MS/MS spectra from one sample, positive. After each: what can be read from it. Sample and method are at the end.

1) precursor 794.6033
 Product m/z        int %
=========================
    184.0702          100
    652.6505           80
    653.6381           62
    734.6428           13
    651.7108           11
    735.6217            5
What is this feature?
Best ion formula, uncertain: C46H85NO7P+. RT = 20.8 min

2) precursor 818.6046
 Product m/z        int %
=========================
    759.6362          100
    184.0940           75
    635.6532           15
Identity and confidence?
Best ion formula, uncertain: C48H85NO7P+. This scan alone may not settle the call. RT = 19.8 min

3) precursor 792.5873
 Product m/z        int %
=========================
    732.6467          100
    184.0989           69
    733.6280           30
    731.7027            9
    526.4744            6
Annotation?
Best ion formula, uncertain: C46H83NO7P+. This scan alone may not settle the call. Much of the strong signal is not assigned to this ion. RT = 20.0 min

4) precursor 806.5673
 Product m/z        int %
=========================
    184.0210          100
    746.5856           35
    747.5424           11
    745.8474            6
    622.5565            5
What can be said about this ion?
Best ion formula, uncertain: C46H81NO8P+. This scan alone may not settle the call. RT = 17.9 min

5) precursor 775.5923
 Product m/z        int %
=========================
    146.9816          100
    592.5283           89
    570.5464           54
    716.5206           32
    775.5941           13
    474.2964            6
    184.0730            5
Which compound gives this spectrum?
Best ion formula, uncertain: C42H84N2O8P+. This scan alone may not settle the call. RT = 19.5 min.
Annotated peaks: 775.5941 precursor | 716.5206 C39H75NO8P+ | 592.5283 C37H70NO4+ | 570.5464 C35H72NO4+ | 474.2964 C24H45NO6P+ | 184.0730 C5H15NO4P+

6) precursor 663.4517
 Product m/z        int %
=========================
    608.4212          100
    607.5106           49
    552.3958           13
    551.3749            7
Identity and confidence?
Composition C42H64O4P+; not identified further. This scan alone may not settle the call. RT = 21.2 min

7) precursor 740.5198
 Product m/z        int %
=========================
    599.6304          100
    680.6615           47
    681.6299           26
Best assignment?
Best ion formula, uncertain: C41H75NO8P+. Much of the strong signal is not assigned to this ion. RT = 19.4 min

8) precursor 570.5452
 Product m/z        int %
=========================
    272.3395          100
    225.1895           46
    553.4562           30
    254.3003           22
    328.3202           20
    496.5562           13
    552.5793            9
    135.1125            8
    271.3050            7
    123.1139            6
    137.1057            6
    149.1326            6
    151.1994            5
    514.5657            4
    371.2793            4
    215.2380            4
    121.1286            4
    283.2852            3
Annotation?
Best ion formula, uncertain: C35H72NO4+. This scan alone may not settle the call. RT = 20.0 min

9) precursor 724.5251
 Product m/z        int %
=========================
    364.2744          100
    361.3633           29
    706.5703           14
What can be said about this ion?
Best ion formula, uncertain: C41H75NO7P+. This scan alone may not settle the call. RT = 20.2 min

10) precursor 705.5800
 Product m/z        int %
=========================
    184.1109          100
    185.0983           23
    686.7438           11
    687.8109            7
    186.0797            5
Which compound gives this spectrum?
Best ion formula, uncertain: C40H82O7P+. This scan alone may not settle the call. RT = 18.4 min

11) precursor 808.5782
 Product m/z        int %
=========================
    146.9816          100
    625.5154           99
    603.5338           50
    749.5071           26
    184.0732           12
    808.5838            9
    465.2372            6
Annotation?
Best ion formula, uncertain: C44H84NNaO8P+. RT = 21.0 min.
Annotated peaks: 808.5838 precursor | 749.5071 C41H75NaO8P+ | 465.2372 C23H39NaO6P+ | 146.9816 C2H5NaO4P+

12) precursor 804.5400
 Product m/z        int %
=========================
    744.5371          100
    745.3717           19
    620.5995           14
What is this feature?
Best ion formula, uncertain: C44H78NNaO8P+. The selected precursor is its M+2 isotope peak. RT = 17.5 min

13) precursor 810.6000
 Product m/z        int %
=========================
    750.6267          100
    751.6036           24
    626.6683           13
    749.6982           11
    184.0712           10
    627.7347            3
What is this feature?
Best ion formula, uncertain: C46H85NO8P+. This scan alone may not settle the call. RT = 21.0 min

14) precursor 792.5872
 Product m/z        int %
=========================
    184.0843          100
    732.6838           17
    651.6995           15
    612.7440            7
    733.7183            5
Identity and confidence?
Best ion formula, uncertain: C46H83NO7P+. RT = 19.7 min

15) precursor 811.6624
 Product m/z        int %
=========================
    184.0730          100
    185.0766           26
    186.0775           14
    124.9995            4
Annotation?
A weak lead: SM 42:3;O2, C47H91N2O6P, [M+H]+. RT = 19.4 min.
Annotated peaks: 184.0730 C5H15NO4P+

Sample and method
Organism or sample type: Homo sapiens
Mass spectrometer: LTQ Velos ETD
Sample: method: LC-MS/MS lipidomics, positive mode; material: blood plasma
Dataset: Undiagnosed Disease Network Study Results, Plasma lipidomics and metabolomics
